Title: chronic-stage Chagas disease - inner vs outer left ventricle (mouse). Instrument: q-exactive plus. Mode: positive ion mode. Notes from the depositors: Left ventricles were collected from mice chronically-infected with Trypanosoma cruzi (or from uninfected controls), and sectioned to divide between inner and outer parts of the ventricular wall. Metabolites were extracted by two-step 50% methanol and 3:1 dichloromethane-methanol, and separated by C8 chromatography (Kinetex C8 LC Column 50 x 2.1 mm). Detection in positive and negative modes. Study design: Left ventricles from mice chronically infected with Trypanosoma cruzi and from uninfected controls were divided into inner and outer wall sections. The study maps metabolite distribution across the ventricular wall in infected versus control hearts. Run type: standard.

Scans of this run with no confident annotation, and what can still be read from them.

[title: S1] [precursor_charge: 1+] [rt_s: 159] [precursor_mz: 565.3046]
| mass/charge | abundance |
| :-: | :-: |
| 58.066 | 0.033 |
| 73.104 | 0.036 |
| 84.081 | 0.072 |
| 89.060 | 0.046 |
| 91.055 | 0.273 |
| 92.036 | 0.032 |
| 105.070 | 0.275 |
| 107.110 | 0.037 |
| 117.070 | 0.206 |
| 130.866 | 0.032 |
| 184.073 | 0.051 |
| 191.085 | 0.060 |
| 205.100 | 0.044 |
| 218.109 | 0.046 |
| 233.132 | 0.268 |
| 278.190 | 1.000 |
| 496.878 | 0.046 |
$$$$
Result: By mass alone: 117.070 C9H9+, 105.070 C8H9+, 91.055 C7H7+, 84.081 C5H10N+. Tentative formulas, best first: C36H41N2O4+ (score 0.34, explains 76%). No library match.

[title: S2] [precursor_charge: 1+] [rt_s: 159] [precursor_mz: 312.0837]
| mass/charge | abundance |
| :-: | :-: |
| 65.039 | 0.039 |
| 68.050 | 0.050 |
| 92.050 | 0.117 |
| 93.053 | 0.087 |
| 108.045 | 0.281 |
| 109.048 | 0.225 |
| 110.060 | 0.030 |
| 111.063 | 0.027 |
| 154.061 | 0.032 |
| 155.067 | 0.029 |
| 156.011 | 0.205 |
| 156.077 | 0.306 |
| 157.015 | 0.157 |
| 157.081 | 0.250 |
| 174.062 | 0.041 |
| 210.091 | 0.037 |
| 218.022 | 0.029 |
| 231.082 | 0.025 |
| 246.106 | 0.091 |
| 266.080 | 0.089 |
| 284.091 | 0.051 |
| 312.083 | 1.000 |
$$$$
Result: Mass differences fit CH2O2 to 266.080. By mass alone: 156.077 C6H10N3O2+, 154.061 C6H8N3O2+, 110.060 C6H8NO+, 108.045 C6H6NO+, 92.050 C6H6N+, 68.050 C4H6N+, 65.039 C5H5+. Formula: undetermined. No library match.

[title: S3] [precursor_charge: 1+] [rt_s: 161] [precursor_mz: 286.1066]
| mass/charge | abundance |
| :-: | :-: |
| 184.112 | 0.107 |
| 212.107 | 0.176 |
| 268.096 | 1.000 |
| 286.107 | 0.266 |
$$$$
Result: Composition C16H16NO4+; not identified further.

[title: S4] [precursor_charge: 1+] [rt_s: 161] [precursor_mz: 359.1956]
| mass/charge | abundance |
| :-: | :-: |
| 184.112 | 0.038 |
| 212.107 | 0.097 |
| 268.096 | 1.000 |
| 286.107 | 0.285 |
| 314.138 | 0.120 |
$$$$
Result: Best ion formula, uncertain: C20H27N2O4+. Some main peaks are unassigned, so the spectrum may be mixed.

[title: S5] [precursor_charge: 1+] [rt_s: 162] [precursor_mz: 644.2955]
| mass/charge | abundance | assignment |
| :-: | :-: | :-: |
| 89.060 | 0.075 |  |
| 133.086 | 0.031 |  |
| 184.073 | 0.040 |  |
| 184.111 | 0.059 |  |
| 212.106 | 0.079 | C14H14NO+ |
| 268.096 | 1.000 | C16H14NO3+ |
| 286.107 | 0.347 |  |
| 314.138 | 0.272 | C18H20NO4+ |
$$$$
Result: [2M+NH4]+ of C18H19NO4, probably Coumarin 314, CCOC(=O)c1cc2cc3c4c(c2oc1=O)CCCN4CCC3. Class: Coumarins and derivatives. Another ion of the same compound would help confirm this. Estimated probability 0.83.

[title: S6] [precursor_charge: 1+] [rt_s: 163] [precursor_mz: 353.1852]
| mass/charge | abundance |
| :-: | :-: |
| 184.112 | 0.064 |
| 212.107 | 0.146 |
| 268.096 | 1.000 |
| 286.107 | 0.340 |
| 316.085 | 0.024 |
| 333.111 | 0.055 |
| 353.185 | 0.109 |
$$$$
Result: Composition C21H25N2O3+; not identified further.

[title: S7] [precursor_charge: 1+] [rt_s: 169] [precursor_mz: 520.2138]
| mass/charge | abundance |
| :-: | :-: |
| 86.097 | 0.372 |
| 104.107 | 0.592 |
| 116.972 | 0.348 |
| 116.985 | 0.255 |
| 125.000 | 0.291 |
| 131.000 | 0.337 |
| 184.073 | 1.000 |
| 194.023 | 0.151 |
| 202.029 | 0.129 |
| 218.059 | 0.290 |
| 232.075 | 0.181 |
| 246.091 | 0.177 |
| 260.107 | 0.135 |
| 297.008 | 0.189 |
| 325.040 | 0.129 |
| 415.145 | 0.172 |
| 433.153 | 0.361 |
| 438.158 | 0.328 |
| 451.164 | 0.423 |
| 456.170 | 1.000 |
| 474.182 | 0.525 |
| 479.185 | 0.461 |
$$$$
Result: By mass alone: 104.107 C5H14NO+, 86.097 C5H12N+. Formula: undetermined. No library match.

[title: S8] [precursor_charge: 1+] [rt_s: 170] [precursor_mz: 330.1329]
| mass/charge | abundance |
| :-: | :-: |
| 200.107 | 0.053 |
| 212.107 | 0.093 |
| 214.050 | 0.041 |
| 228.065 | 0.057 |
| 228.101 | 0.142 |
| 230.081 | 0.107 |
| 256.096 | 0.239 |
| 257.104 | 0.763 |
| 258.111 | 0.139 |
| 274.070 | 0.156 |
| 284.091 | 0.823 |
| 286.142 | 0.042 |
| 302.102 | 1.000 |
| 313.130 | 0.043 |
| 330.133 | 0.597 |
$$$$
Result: Mass differences fit C2H4 to 302.102, C2H6O to 284.091. Tentative formulas, best first: C18H20NO5+ (score 0.84, explains 76%). Top candidate: [M+H]+ of C18H19NO5. Assuming C18H20NO5+: assigned ions: 302.102 C16H16NO5+, 284.091 C16H14NO4+, 256.096 C15H14NO3+, 230.081 C13H12NO3+, 228.065 C13H10NO3+, 214.050 C12H8NO3+, 212.107 C14H14NO+, 200.107 C13H14NO+. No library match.

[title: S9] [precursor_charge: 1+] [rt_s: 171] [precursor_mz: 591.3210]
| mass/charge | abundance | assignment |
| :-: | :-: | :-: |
| 58.066 | 0.026 |  |
| 84.081 | 0.057 | C5H10N+ |
| 91.055 | 0.244 | C7H7+ |
| 105.070 | 0.206 | C8H9+ |
| 117.070 | 0.170 | C9H9+ |
| 129.070 | 0.027 |  |
| 155.085 | 0.058 | C12H11+ |
| 178.077 | 0.030 |  |
| 179.085 | 0.030 |  |
| 191.085 | 0.117 | C15H11+ |
| 204.093 | 0.024 |  |
| 205.101 | 0.055 | C16H13+ |
| 218.109 | 0.061 |  |
| 233.132 | 0.202 | C18H17+ |
| 268.097 | 0.024 |  |
| 278.190 | 1.000 | C20H24N+ |
$$$$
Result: Best ion formula, uncertain: C38H43N2O4+. Estimated probability 0.71.

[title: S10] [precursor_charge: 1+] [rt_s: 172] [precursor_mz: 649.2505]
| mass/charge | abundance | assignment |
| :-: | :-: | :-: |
| 86.097 | 0.065 | C5H12N+ |
| 91.055 | 0.041 | C7H7+ benzyl/tropylium |
| 105.070 | 0.028 |  |
| 117.070 | 0.029 |  |
| 125.000 | 0.032 |  |
| 184.073 | 0.166 | C10H11NNaO+ |
| 185.077 | 0.028 |  |
| 233.132 | 0.022 |  |
| 278.190 | 0.127 | C20H24N+ |
| 308.089 | 0.020 |  |
| 336.120 | 1.000 | C18H19NNaO4+ |
$$$$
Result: [2M+Na]+ of C18H19NO4, probably Coumarin 314, CCOC(=O)c1cc2cc3c4c(c2oc1=O)CCCN4CCC3. Another ion of the same compound would help confirm this. Estimated probability 0.84.

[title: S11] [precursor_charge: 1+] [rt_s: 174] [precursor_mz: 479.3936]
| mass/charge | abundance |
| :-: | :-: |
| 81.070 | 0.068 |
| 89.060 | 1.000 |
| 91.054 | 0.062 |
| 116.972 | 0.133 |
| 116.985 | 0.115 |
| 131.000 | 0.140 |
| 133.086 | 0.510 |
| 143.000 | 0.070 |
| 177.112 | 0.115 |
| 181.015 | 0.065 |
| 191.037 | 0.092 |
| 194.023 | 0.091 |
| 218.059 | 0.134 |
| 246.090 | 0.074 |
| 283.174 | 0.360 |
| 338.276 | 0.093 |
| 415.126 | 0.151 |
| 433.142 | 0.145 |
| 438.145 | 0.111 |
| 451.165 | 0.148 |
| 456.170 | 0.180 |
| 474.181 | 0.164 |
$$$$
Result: C26H55O7+; most likely C26H54O7 as [M+H]+. No structure assigned.

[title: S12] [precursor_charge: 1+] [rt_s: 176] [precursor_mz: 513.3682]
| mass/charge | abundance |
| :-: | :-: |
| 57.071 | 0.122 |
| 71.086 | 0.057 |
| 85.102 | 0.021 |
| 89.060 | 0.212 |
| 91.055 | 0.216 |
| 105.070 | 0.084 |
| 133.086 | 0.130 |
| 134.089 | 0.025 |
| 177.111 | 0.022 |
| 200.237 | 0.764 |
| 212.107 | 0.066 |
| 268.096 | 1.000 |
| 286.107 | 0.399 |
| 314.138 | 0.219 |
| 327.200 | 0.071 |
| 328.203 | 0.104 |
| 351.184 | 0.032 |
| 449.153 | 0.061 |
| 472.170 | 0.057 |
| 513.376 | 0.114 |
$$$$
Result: By mass alone: 133.086 C6H13O3+, 105.070 C8H9+, 91.055 C7H7+, 89.060 C4H9O2+, 71.086 C5H11+. Formula: undetermined. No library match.

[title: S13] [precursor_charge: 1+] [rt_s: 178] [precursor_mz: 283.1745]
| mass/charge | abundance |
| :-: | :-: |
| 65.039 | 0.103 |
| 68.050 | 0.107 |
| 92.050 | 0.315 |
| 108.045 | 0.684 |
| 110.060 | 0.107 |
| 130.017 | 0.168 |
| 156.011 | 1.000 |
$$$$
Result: Composition C12H27O7+; not identified further. A better scan would help confirm this. Some main peaks are unassigned, so the spectrum may be mixed.

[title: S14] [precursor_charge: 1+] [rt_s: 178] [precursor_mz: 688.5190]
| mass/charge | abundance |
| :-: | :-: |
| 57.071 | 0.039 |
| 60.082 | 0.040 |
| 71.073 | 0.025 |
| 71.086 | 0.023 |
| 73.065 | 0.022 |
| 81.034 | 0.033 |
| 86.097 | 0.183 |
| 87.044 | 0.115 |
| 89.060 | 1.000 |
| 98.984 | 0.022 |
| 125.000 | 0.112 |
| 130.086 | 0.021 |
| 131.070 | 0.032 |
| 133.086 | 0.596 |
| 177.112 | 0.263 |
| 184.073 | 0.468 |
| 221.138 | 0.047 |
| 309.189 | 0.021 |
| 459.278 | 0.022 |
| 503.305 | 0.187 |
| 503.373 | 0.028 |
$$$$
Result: By mass alone: 133.086 C6H13O3+, 89.060 C4H9O2+, 87.044 C4H7O2+, 86.097 C5H12N+. Formula: undetermined. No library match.

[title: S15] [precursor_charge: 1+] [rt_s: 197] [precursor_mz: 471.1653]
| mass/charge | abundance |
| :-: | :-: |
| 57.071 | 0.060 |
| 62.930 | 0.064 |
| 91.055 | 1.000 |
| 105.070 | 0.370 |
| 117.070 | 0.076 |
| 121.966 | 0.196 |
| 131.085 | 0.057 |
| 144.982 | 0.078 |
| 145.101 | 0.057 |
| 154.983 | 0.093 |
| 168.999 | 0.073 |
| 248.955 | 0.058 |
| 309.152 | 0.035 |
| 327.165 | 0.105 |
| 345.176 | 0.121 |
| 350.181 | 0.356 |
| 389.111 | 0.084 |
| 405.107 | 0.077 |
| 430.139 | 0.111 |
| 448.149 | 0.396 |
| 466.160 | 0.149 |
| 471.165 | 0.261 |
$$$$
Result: By mass alone: 145.101 C11H13+, 131.085 C10H11+, 117.070 C9H9+, 105.070 C8H9+, 91.055 C7H7+, 57.071 C4H9+. Formula: undetermined. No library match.
